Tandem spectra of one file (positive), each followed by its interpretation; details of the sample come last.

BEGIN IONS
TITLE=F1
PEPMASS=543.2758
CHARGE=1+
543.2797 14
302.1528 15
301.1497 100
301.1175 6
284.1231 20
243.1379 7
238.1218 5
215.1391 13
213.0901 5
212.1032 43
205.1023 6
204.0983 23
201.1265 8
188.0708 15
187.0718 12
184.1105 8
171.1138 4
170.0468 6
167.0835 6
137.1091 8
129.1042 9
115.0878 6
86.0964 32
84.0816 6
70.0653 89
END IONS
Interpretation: C23H39N6O9+; most likely C23H38N6O9 as [M+H]+. No structure assigned. Confidence 0.90. Retention 61 s.

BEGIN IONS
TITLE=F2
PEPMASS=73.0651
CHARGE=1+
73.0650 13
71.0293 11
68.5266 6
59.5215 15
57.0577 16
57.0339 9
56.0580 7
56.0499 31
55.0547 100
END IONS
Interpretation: Precursor loses H2O to 55.0547. C4H9O+; most likely C4H8O as [M+H]+. No structure assigned. Class: Organooxygen compounds. Confidence 0.99. Retention 61 s.
Possible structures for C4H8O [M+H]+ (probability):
  2-methylpropanal, CC(C)C=O 0.39
  Butanone, CCC(C)=O 0.11
  something else 0.50

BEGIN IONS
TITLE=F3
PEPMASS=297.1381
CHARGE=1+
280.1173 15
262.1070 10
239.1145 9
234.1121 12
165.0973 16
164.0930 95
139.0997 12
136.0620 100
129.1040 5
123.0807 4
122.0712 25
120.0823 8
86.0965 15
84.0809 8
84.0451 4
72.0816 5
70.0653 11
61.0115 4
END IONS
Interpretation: [M+H]+ of C12H17N5O4; a weak lead is N6,N6-Dimethyladenosine, CN(C)c1ncnc2c1ncn2C1OC(CO)C(O)C1O or something close to it. What was isolated is the M+1 isotope of that ion. Confidence 0.55. Retention 61 s.

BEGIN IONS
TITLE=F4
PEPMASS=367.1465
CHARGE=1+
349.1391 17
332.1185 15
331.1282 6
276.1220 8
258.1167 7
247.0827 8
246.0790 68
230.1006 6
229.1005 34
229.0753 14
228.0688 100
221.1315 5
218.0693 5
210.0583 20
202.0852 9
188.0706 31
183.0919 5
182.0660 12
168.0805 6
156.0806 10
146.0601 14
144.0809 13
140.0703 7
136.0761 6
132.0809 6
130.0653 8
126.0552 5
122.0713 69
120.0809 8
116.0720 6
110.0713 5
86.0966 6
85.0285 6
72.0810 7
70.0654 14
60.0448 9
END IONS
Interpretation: Reads as calcium adduct ion (CaC17H29NO3S+). Confidence 0.52. Retention 62 s.

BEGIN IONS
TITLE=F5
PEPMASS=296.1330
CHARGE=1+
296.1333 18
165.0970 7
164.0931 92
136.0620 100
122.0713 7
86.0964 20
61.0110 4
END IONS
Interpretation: Peaks explained: 136.0620 C5H6N5+, 86.0964 C5H12N+. [M+H]+ of C12H17N5O4; a weak lead is N6,N6-Dimethyladenosine, CN(C)c1ncnc2c1ncn2C1OC(CO)C(O)C1O or something close to it. Class: Purine nucleosides. Confidence 0.64. Retention 62 s.
Possible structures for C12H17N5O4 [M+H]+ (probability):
  n6-ethyladenosine, CCNc1ncnc2c1ncn2C1OC(CO)C(O)C1O 0.30
  N6,N6-Dimethyladenosine, CN(C)c1ncnc2c1ncn2C1OC(CO)C(O)C1O 0.07
  something else 0.63

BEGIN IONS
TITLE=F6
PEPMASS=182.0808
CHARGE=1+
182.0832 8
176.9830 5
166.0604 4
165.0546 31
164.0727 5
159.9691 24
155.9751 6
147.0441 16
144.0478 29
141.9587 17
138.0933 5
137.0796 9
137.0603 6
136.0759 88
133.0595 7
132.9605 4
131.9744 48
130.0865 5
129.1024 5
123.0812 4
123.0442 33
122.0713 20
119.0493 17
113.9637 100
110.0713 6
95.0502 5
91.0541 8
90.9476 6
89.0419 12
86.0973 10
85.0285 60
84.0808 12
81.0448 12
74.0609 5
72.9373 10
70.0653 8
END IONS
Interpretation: Precursor loses NH3 to 165.0546, H2O + NH3 to 147.0441, CH2O2 to 136.0759. C9H12NO3+; most likely C9H11NO3 as [M+H]+. No structure assigned. Retention 63 s.

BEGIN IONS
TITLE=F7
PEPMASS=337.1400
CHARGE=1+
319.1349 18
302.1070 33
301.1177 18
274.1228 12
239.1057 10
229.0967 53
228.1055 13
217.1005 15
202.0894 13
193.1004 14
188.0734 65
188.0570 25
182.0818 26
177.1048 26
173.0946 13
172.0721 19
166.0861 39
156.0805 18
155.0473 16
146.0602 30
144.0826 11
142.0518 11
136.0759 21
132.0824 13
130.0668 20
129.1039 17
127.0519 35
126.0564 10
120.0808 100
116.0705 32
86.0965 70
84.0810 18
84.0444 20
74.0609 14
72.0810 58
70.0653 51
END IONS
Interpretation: Precursor loses 2 H2O to 301.1177. C16H21N2O6+; most likely C16H20N2O6 as [M+H]+. No structure assigned. A better scan would help confirm this. Confidence 0.85. Retention 63 s.

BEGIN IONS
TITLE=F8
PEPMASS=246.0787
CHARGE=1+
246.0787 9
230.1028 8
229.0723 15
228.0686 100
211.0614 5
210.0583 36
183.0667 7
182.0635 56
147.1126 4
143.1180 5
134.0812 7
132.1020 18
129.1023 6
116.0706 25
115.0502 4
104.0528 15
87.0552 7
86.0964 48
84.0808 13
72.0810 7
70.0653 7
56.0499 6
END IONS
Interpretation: Precursor loses H2O to 228.0686, 2 H2O to 210.0583, CH2O2 + H2O to 182.0635. Ion formula probably C10H16NO4S+. Confidence 0.54. Retention 65 s.

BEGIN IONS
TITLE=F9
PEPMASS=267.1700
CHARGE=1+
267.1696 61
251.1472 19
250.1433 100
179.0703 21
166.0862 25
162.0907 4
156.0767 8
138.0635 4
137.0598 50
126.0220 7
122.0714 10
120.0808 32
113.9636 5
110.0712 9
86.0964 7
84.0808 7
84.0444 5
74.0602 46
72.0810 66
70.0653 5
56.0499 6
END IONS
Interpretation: Precursor loses NH3 to 250.1433. Tentatively COc1cc(CCC(=O)NCCCCN)ccc1O (C14H22N2O3, [M+H]+). Class: Phenols. Confidence 0.51. Retention 66 s.
Possible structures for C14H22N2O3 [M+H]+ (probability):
  COc1cc(CCC(=O)NCCCCN)ccc1O 0.51
  COc1ccc(CCC(=O)NCCCCN)cc1O (in silico) 0.04
  something else 0.45

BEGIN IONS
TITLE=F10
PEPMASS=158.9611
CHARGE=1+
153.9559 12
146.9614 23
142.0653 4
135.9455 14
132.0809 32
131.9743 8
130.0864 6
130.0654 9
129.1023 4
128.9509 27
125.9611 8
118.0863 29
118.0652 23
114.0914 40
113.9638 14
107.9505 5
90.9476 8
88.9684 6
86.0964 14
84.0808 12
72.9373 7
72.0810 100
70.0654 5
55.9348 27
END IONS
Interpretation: Reads as iron adduct ion (FeC3H5NO3+). Confidence 0.97. Retention 68 s.

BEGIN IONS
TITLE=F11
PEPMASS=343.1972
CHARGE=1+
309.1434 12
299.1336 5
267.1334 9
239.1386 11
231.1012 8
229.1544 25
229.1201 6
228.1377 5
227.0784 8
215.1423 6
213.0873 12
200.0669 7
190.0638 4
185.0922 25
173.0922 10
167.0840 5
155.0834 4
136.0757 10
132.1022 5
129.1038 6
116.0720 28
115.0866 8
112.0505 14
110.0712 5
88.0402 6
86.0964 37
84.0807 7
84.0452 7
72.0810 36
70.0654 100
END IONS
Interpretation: C15H27N4O5+; most likely C15H26N4O5 as [M+H]+. No structure assigned. Class: Polypeptides. A better scan would help confirm this. Confidence 0.90. Retention 68 s.

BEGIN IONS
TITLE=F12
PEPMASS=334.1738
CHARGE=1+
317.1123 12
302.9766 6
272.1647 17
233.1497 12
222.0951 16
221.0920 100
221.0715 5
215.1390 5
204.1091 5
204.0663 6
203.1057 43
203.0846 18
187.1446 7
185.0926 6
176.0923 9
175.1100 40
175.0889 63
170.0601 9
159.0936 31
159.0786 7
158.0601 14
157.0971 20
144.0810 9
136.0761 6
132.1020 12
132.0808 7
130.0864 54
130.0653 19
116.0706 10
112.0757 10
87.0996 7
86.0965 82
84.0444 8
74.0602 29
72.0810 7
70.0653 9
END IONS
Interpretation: C17H24N3O4+; most likely C17H23N3O4 as [M+H]+. No structure assigned. A better scan would help confirm this. Confidence 0.71. Retention 69 s.
Possible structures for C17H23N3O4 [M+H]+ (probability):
  CC(C)CC(NC(=O)C(N)CC1C(=O)Nc2ccccc21)C(=O)O 0.09
  CC(C)CC(N)C(=O)NC(CC1C(=O)Nc2ccccc21)C(=O)O (in silico) 0.05
  something else 0.86

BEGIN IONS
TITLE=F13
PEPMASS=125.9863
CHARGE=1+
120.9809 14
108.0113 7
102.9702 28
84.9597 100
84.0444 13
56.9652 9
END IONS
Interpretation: Reads as calcium adduct ion (CaC3H4NO2+). Confidence 0.65. Retention 69 s.

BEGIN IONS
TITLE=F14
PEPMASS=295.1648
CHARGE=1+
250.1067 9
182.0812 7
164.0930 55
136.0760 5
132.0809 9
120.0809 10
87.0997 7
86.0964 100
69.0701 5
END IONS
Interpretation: Assigned ions: 164.0930 C6H14NO4+, 120.0809 C8H10N+, 86.0964 C5H12N+. Likely H-Leu-Tyr-OH, CC(C)CC(N)C(=O)NC(Cc1ccc(O)cc1)C(=O)O or a close isomer (C15H22N2O4, [M+H]+). Class: Carboxylic acids and derivatives. Confidence 0.84. Retention 70 s.
Possible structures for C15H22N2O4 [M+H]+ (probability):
  Ile-Tyr, CCC(C)C(N)C(=O)NC(Cc1ccc(O)cc1)C(=O)O 0.27
  H-Leu-Tyr-OH, CC(C)CC(N)C(=O)NC(Cc1ccc(O)cc1)C(=O)O 0.11
  something else 0.62

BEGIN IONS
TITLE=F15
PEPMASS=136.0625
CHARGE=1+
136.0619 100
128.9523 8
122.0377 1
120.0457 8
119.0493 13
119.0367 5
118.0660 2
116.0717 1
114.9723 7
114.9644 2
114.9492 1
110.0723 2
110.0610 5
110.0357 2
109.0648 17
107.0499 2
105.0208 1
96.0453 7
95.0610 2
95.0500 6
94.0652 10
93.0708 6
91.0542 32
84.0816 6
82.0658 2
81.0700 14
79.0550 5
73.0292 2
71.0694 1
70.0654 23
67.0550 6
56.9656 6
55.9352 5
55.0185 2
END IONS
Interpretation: Precursor loses NH3 to 119.0367. Ion formula probably C5H6N5+. A better scan would help confirm this. Much of the strong signal is not assigned to this ion. Retention 70 s.

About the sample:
Source: Mus musculus
Instrument: Q-Exactive
Preparation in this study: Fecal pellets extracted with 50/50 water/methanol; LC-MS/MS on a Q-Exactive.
Sample metadata: material: feces; medium: high-fat diet; time: collection 7; cage: 9; dose: 4 weeks; extract: 50/50 water/methanol; treatment: intermittent hypoxia (IHH); genotype: LDLR knockout; latitude and longitude as deposited: 32.84 N, 117.26 W; setting: In chamber
Title: Mouse Fecal Metabolites
Keywords: Mouse, Fecal, Feces
